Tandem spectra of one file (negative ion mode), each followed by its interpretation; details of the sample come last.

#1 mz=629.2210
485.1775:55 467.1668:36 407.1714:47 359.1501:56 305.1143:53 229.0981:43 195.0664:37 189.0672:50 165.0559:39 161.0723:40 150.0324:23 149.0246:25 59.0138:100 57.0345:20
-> By mass alone: 59.0138 C2H3O2-, 57.0345 C3H5O-. Formula candidates: C27H37N2O15- 0.15. CE 27.5.

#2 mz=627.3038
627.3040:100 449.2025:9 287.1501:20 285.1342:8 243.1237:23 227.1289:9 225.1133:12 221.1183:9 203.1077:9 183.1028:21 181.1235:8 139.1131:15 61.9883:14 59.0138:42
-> By mass alone: 139.1131 C9H15O-, 59.0138 C2H3O2-. CE 27.5.

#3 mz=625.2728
625.2723:100[precursor] 397.1351:4[C15H25O12-] 227.1288:9[C12H19O4-] 184.1426:4 183.1392:72[C11H19O2-] 165.1287:11[C11H17O-] 125.0247:3[C6H5O3-] 113.0248:6[C5H5O3-] 101.0246:12[C4H5O3-] 89.0246:13[C3H5O3-] 85.0296:3[C4H5O2-] 71.0139:16[C3H3O2-] 61.9883:4 59.0138:23[C2H3O2-]
-> Best ion formula, uncertain: C27H45O16-. CE 27.5.

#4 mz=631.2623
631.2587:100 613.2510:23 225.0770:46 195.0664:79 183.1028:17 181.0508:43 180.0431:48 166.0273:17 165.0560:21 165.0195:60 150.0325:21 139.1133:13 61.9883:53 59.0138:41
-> By mass alone: 139.1133 C9H15O-, 59.0138 C2H3O2-. Formula candidates: C30H39N4O11- 0.09. CE 27.5.

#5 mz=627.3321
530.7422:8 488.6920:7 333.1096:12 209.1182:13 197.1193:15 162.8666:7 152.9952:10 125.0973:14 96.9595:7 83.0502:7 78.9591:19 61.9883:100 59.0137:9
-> By mass alone: 125.0973 C8H13O-, 83.0502 C5H7O-, 59.0137 C2H3O2-. CE 27.5.

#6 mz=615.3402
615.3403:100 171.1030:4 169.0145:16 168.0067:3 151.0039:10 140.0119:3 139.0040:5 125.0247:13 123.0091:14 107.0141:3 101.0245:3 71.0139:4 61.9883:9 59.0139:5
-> By mass alone: 171.1030 C9H15O3-, 125.0247 C6H5O3-, 101.0245 C4H5O3-, 71.0139 C3H3O2-, 59.0139 C2H3O2-. Formula candidates: C32H47N4O8- 0.09. CE 27.5.

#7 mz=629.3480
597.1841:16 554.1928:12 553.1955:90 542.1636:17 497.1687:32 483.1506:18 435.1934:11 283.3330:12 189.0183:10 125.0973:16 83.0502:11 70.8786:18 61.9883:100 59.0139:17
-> By mass alone: 125.0973 C8H13O-, 83.0502 C5H7O-, 59.0139 C2H3O2-. CE 27.5.

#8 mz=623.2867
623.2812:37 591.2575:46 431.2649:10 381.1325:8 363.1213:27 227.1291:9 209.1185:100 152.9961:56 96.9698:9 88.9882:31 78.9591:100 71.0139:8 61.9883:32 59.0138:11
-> By mass alone: 71.0139 C3H3O2-, 59.0138 C2H3O2-. CE 27.5.

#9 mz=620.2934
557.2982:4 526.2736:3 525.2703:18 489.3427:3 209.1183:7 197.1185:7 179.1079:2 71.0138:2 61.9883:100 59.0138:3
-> Formula candidates: C28H46NO14- 0.24. CE 27.5.

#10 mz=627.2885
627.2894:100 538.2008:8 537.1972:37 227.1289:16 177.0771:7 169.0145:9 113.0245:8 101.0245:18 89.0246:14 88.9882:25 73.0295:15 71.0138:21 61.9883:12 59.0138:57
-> By mass alone: 113.0245 C5H5O3-, 101.0245 C4H5O3-, 89.0246 C3H5O3-, 73.0295 C3H5O2-, 71.0138 C3H3O2-, 59.0138 C2H3O2-. Often a marker: 89.0246 (lactate); isomers are possible. Formula candidates: C28H43N4O12- 0.17. CE 27.5.

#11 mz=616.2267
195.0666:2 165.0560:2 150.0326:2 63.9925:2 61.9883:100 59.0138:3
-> Formula candidates: C26H39N3O12P- 0.15. CE 27.5.

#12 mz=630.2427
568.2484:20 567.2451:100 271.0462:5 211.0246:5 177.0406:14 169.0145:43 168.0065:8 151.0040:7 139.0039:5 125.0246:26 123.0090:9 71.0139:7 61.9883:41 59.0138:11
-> By mass alone: 125.0246 C6H5O3-, 71.0139 C3H3O2-, 59.0138 C2H3O2-. CE 27.5.

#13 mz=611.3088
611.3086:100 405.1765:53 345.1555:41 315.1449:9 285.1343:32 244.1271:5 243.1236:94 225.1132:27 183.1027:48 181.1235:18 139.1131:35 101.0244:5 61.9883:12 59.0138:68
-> By mass alone: 139.1131 C9H15O-, 101.0244 C4H5O3-, 59.0138 C2H3O2-. CE 27.5.

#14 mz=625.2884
625.2861:100[precursor] 565.3236:26 433.2808:33 153.0197:19[C7H5O4-] 152.0118:61[C7H4O4-•] 116.9288:18 109.0298:35[C6H5O2-] 108.0219:65[C6H4O2-•] 101.0246:28[C4H5O3-] 85.0296:22[C4H5O2-] 73.0295:13[C3H5O2-] 71.0139:32[C3H3O2-] 61.9883:39 59.0138:26[C2H3O2-]
-> Best ion formula, uncertain: C31H45O13-. Confidence 0.78. CE 27.5.

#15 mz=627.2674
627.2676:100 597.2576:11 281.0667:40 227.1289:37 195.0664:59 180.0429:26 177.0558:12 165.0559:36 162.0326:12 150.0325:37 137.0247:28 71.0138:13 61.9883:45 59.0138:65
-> Precursor loses CH2O to 597.2576. By mass alone: 71.0138 C3H3O2-, 59.0138 C2H3O2-. Formula candidates: C31H39N4O10- 0.10. CE 27.5.

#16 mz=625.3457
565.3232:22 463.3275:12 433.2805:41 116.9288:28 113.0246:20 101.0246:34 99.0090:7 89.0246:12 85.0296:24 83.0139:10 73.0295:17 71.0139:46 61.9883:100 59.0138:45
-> By mass alone: 113.0246 C5H5O3-, 101.0246 C4H5O3-, 99.0090 C4H3O3-, 89.0246 C3H5O3-, 85.0296 C4H5O2-, 83.0139 C4H3O2-, 73.0295 C3H5O2-, 71.0139 C3H3O2-, 59.0138 C2H3O2-. Often a marker: 113.0246 (hexuronic acid or hexose fragment); isomers are possible. Formula candidates: C28H54N2O11P- 0.25; C30H49N4O10- 0.17. CE 27.5.

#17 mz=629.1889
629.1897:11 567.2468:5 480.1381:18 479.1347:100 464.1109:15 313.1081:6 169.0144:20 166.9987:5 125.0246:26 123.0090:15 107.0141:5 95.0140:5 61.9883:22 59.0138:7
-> By mass alone: 125.0246 C6H5O3-, 59.0138 C2H3O2-. CE 27.5.

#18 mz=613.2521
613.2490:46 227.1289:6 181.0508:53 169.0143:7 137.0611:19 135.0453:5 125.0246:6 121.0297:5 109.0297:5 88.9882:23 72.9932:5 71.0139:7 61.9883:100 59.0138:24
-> By mass alone: 137.0611 C8H9O2-, 125.0246 C6H5O3-, 109.0297 C6H5O2-, 72.9932 C2HO3-, 71.0139 C3H3O2-, 59.0138 C2H3O2-. CE 27.5.

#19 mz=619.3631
619.3629:56[precursor] 409.2358:12[C19H38O7P-] 392.2307:2 391.2256:20[C19H36O6P-] 363.1212:15[C15H24O8P-] 256.2365:9 255.2329:85[C16H31O2-] 227.1288:5[C12H19O4-] 210.1221:3 209.1184:32[C12H17O3-] 152.9961:59[C3H6O5P-] 96.9698:9[H2O4P-] 78.9591:100[O3P-] 61.9883:8
-> A weak lead: PA 28:2;O2, C31H57O10P, [M-H]-. Confidence 0.64. CE 27.5.

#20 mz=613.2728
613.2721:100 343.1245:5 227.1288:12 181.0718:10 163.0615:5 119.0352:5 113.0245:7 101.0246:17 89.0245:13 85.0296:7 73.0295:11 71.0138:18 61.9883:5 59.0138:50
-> By mass alone: 163.0615 C6H11O5-, 119.0352 C4H7O4-, 113.0245 C5H5O3-, 101.0246 C4H5O3-, 89.0245 C3H5O3-, 85.0296 C4H5O2-, 73.0295 C3H5O2-, 71.0138 C3H3O2-, 59.0138 C2H3O2-. Often a marker: 89.0245 (lactate); isomers are possible. Formula candidates: C27H41N4O12- 0.24. CE 27.5.

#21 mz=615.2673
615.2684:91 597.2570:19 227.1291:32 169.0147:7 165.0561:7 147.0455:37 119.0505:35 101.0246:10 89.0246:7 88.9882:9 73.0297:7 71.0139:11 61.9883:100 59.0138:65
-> Precursor loses H2O to 597.2570. By mass alone: 101.0246 C4H5O3-, 89.0246 C3H5O3-, 73.0297 C3H5O2-, 71.0139 C3H3O2-, 59.0138 C2H3O2-. Formula candidates: C36H37F2N2O5- 0.46; C33H38F3N2O6- 0.46. CE 27.5.

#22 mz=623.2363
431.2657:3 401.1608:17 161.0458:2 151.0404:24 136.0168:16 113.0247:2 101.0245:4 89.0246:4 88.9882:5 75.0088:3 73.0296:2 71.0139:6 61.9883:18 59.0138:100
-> By mass alone: 71.0139 C3H3O2-, 59.0138 C2H3O2-. CE 27.5.

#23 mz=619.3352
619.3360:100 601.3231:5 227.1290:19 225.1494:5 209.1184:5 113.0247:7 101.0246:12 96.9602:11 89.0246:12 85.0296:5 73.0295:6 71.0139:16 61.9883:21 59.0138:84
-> By mass alone: 113.0247 C5H5O3-, 101.0246 C4H5O3-, 89.0246 C3H5O3-, 85.0296 C4H5O2-, 73.0295 C3H5O2-, 71.0139 C3H3O2-, 59.0138 C2H3O2-. Formula candidates: C31H47N4O9- 0.14. CE 27.5.

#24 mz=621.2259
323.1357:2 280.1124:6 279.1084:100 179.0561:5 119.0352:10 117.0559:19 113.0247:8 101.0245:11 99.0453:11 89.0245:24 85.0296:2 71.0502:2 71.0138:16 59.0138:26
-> By mass alone: 119.0352 C4H7O4-, 117.0559 C5H9O3-, 113.0247 C5H5O3-, 101.0245 C4H5O3-, 99.0453 C5H7O2-, 89.0245 C3H5O3-, 71.0138 C3H3O2-, 59.0138 C2H3O2-. Often a marker: 89.0245 (lactate); isomers are possible. CE 27.5.

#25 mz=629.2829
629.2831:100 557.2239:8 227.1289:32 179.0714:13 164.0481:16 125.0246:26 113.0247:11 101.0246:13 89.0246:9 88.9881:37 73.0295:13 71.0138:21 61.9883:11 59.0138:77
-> By mass alone: 125.0246 C6H5O3-, 113.0247 C5H5O3-, 101.0246 C4H5O3-, 89.0246 C3H5O3-, 73.0295 C3H5O2-, 71.0138 C3H3O2-, 59.0138 C2H3O2-. Formula candidates: C31H41N4O10- 0.16. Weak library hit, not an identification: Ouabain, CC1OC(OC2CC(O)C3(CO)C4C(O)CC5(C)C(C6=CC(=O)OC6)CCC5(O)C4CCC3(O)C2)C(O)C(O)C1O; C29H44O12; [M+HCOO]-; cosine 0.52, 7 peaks. CE 27.5.

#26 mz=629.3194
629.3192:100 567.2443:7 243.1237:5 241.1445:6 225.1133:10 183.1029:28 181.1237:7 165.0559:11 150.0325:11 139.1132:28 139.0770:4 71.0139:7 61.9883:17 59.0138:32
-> By mass alone: 139.1132 C9H15O-, 139.0770 C8H11O2-, 71.0139 C3H3O2-, 59.0138 C2H3O2-. Formula candidates: C32H45N4O9- 0.13. CE 27.5.

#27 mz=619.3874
472.3511:19 471.3479:100[C30H47O4-] 61.9883:7
-> Ion C35H55O9-, likely [M-H]- of C35H56O9; structure open. Class: Prenol lipids. Confidence 0.82. CE 27.5.
Candidates for C35H56O9 [M-H]-, with the chance of each: CC1CCC2(C(=O)OC3OC(O)C(O)C(O)C3O)CCC3(C)C(=CCC4C5(C)CCC(O)C(C)(C)C5CCC43C)C2C1(C)O 0.13; not listed 0.87

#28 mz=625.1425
625.1423:86[precursor] 464.0916:3 463.0881:34[C21H19O12-] 462.0805:21[C21H18O12-•] 302.0395:3 301.0352:46[C15H9O7-] 300.0254:19 299.0197:100 272.0284:4 271.0246:54 243.0296:5[C13H7O5-] 199.0399:3 151.0040:7 96.9602:9
-> [M-H]- of C27H30O17; a weak lead is q-Gal-glu, O=c1c(OC2OC(CO)C(O)C(O)C2O)c(-c2ccc(O)c(O)c2)oc2cc(OC3OC(CO)C(O)C(O)C3O)cc(O)c12 or something close to it. Confidence 0.65. CE 27.5.
Candidates for C27H30O17 [M-H]-, with the chance of each: q-Gal-glu, O=c1c(OC2OC(CO)C(O)C(O)C2O)c(-c2ccc(O)c(O)c2)oc2cc(OC3OC(CO)C(O)C(O)C3O)cc(O)c12 0.65; COC1OC(Oc2cc(O)c3c(=O)c(OC4OC(CO)C(O)C(O)C4O)c(-c4ccc(O)c(O)c4)oc3c2)C(O)C(O)C1O 0.04; not listed 0.31

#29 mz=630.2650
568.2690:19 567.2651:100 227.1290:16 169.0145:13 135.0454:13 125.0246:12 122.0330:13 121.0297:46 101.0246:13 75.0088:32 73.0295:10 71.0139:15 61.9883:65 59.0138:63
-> By mass alone: 125.0246 C6H5O3-, 101.0246 C4H5O3-, 75.0088 C2H3O3-, 73.0295 C3H5O2-, 71.0139 C3H3O2-, 59.0138 C2H3O2-. CE 27.5.

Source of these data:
Organism listed for the study: Quercus aliena var. acutiserrata
Acquired on: Q Exactive
Study: Reference metabolome of Quercus aliena var. acutiserrata, several tissues, redundant spectra removed
